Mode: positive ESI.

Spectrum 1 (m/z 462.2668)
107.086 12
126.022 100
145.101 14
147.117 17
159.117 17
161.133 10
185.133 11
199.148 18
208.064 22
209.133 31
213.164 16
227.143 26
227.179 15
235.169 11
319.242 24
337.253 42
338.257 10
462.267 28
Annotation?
Best ion formula, uncertain: C26H40NO4S+. It comes off at 193 s.
Peaks:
- 107.086 = C8H11+
- 126.022 = C2H8NO3S+
- 145.101 = C11H13+
- 147.117 = C11H15+
- 159.117 = C12H15+
- 161.133 = C12H17+
- 185.133 = C14H17+
- 199.148 = C15H19+
- 208.064 = C7H14NO4S+
- 209.133 = C16H17+
- 213.164 = C16H21+
- 227.143 = C16H19O+
- 227.179 = C17H23+
- 235.169 = C15H23O2+
- 319.242 = C24H31+
- 337.253 = C24H33O+
- 462.267 = C26H40NO4S+ (precursor)

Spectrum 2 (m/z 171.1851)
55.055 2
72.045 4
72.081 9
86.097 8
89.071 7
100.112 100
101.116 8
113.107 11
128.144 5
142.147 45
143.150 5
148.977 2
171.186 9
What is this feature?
C10H23N2+; most likely C10H22N2 as [M+H]+. No structure assigned. It comes off at 201 s.
Peaks:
- 72.081 = C4H10N+ (C6H13N lost)
- 86.097 = C5H12N+ (C5H11N lost)
- 100.112 = C6H14N+ (C4H9N lost)
- 113.107 = C6H13N2+ (C4H10 lost)
- 128.144 = C8H18N+ (C2H5N lost)
- 171.186 = C10H23N2+ (precursor)
Possible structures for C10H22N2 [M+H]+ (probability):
- N,N,N',N'-tetraethylethene-1,2-diamine, CCN(C=CN(CC)CC)CC: 0.17
- something else: 0.83

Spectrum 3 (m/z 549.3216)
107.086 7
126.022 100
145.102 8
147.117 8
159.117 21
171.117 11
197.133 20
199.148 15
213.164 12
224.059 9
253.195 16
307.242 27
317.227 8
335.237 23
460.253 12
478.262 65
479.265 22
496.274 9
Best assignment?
C26H49N2O8S+; most likely C26H45NO8S as [M+NH4]+. No structure assigned. Likely class: Steroids and steroid derivatives. It comes off at 205 s.
Peaks:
- 107.086 = C8H11+
- 126.022 = C2H8NO3S+
- 145.102 = C11H13+
- 147.117 = C11H15+
- 159.117 = C12H15+
- 171.117 = C13H15+
- 197.133 = C15H17+
- 199.148 = C15H19+
- 213.164 = C16H21+
- 224.059 = C7H14NO5S+
- 253.195 = C19H25+
- 317.227 = C16H33N2O2S+
- 460.253 = C26H38NO4S+ (H11NO4 lost)
- 478.262 = C26H40NO5S+ (H9NO3 lost)
- 496.274 = C26H42NO6S+ (2 H2O + NH3 lost)
Possible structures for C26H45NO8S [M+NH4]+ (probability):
- CC(CC(O)C(=O)NCCS(=O)(=O)O)C1CCC2C3C(O)CC4CC(O)CCC4(C)C3CC(O)C12C: 0.11
- CC(CC(O)C(=O)NCCS(=O)(=O)O)C1CC(O)C2C3C(O)CC4CC(O)CCC4(C)C3CCC12C: 0.03
- something else: 0.86

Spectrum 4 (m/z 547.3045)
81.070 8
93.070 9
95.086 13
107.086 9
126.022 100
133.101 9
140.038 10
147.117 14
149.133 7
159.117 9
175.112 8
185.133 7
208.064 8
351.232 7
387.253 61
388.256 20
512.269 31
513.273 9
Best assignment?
C26H47N2O8S+; most likely C26H43NO8S as [M+NH4]+. No structure assigned. This scan alone may not settle the call. It comes off at 209 s.
Peaks:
- 81.070 = C6H9+
- 93.070 = C7H9+
- 95.086 = C7H11+
- 107.086 = C8H11+
- 126.022 = C2H8NO3S+
- 133.101 = C10H13+
- 140.038 = C3H10NO3S+
- 147.117 = C11H15+
- 149.133 = C11H17+
- 159.117 = C12H15+
- 175.112 = C12H15O+
- 185.133 = C14H17+
- 208.064 = C7H14NO4S+
- 387.253 = C24H35O4+
- 512.269 = C26H42NO7S+ (H2O + NH3 lost)

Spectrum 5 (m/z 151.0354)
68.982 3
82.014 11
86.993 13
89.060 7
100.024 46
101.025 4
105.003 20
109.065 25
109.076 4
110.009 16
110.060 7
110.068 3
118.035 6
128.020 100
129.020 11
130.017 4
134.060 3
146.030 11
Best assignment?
Probably not a sample metabolite as such: magnesium adduct ion, MgC5H7N2O2+. It comes off at 212 s.

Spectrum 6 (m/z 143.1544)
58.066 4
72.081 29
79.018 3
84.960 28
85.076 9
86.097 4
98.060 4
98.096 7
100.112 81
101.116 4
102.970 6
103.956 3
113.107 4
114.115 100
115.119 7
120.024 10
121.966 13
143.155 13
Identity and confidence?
C8H19N2+; most likely C8H18N2 as [M+H]+. No structure assigned. It comes off at 222 s.
Peaks:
- 72.081 = C4H10N+ (C4H9N lost)
- 85.076 = C4H9N2+ (C4H10 lost)
- 98.096 = C6H12N+ (C2H7N lost)
- 100.112 = C6H14N+ (C2H5N lost)
- 143.155 = C8H19N2+ (precursor)

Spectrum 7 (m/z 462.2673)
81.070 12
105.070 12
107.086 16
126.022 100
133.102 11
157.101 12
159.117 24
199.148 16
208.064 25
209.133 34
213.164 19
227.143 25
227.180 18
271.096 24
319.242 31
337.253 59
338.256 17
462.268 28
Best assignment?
Best ion formula, uncertain: C26H40NO4S+. It comes off at 225 s.
Peaks:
- 81.070 = C6H9+
- 105.070 = C8H9+
- 107.086 = C8H11+
- 126.022 = C2H8NO3S+
- 133.102 = C10H13+
- 157.101 = C12H13+
- 159.117 = C12H15+
- 199.148 = C15H19+
- 208.064 = C7H14NO4S+
- 209.133 = C16H17+
- 213.164 = C16H21+
- 227.143 = C16H19O+
- 227.180 = C17H23+
- 271.096 = C16H15O4+
- 319.242 = C24H31+
- 337.253 = C24H33O+
- 462.268 = C26H40NO4S+ (precursor)

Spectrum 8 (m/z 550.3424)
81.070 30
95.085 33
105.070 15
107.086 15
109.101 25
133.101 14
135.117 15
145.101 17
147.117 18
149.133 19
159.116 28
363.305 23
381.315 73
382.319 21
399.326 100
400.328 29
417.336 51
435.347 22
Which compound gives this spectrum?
Ion formula C27H52NO8S+; adduct and structure open. It comes off at 227 s.

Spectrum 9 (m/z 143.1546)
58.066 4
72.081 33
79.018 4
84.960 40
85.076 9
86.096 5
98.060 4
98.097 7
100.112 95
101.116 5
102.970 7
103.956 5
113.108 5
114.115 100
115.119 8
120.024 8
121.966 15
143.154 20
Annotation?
C8H19N2+; most likely C8H18N2 as [M+H]+. No structure assigned. It comes off at 233 s.
Peaks:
- 72.081 = C4H10N+ (C4H9N lost)
- 85.076 = C4H9N2+ (C4H10 lost)
- 86.096 = C5H12N+ (C3H7N lost)
- 98.097 = C6H12N+ (C2H7N lost)
- 100.112 = C6H14N+ (C2H5N lost)
- 113.108 = C6H13N2+ (C2H6 lost)
- 143.154 = C8H19N2+ (precursor)

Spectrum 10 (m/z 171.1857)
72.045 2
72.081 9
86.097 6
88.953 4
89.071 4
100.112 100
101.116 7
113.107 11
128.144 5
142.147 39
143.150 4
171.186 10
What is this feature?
C10H23N2+; most likely C10H22N2 as [M+H]+. No structure assigned. It comes off at 234 s.
Peaks:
- 72.081 = C4H10N+ (C6H13N lost)
- 86.097 = C5H12N+ (C5H11N lost)
- 100.112 = C6H14N+ (C4H9N lost)
- 113.107 = C6H13N2+ (C4H10 lost)
- 128.144 = C8H18N+ (C2H5N lost)
- 171.186 = C10H23N2+ (precursor)
Possible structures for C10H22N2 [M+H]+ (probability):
- N,N,N',N'-tetraethylethene-1,2-diamine, CCN(C=CN(CC)CC)CC: 0.17
- something else: 0.83

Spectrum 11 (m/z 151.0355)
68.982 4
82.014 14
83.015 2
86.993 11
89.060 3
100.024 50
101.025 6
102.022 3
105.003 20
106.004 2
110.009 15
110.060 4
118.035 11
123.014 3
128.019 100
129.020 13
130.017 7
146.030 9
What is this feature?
Probably not a sample metabolite as such: magnesium adduct ion, MgC5H7N2O2+. It comes off at 236 s.

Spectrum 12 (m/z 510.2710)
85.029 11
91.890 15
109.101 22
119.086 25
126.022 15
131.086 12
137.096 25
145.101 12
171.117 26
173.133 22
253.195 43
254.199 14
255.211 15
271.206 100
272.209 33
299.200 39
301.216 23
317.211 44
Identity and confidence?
Best ion formula, uncertain: C26H40NO9+. This scan alone may not settle the call. It comes off at 242 s.
Peaks:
- 85.029 = C4H5O2+
- 109.101 = C8H13+
- 119.086 = C9H11+
- 131.086 = C10H11+
- 137.096 = C9H13O+
- 145.101 = C11H13+
- 171.117 = C13H15+
- 173.133 = C13H17+
- 253.195 = C19H25+
- 255.211 = C19H27+
- 271.206 = C19H27O+
- 299.200 = C20H27O2+
- 301.216 = C20H29O2+
- 317.211 = C20H29O3+

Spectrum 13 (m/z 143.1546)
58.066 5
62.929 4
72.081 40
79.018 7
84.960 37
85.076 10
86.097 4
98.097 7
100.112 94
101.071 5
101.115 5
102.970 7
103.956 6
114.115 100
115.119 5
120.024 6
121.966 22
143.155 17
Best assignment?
C8H19N2+; most likely C8H18N2 as [M+H]+. No structure assigned. It comes off at 244 s.
Peaks:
- 58.066 = C3H8N+ (C5H11N lost)
- 72.081 = C4H10N+ (C4H9N lost)
- 85.076 = C4H9N2+ (C4H10 lost)
- 86.097 = C5H12N+ (C3H7N lost)
- 98.097 = C6H12N+ (C2H7N lost)
- 100.112 = C6H14N+ (C2H5N lost)
- 143.155 = C8H19N2+ (precursor)

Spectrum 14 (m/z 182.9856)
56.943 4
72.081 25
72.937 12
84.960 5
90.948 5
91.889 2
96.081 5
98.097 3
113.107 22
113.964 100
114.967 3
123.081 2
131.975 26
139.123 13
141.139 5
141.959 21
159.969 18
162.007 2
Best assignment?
Reads as inorganic or metal-containing ion. It comes off at 246 s.

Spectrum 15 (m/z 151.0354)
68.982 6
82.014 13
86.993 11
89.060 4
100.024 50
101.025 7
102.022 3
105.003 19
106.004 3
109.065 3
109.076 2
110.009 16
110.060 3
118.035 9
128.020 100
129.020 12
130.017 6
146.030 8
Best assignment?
Probably not a sample metabolite as such: magnesium adduct ion, MgC5H7N2O2+. It comes off at 247 s.

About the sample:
Organism: Mus musculus
Acquired on: Q Exactive
This injection: genotype: germ-free; material: feces; treatment: none (germ-free)
Title: Mono-Colonized GF Reporter Mice
MassIVE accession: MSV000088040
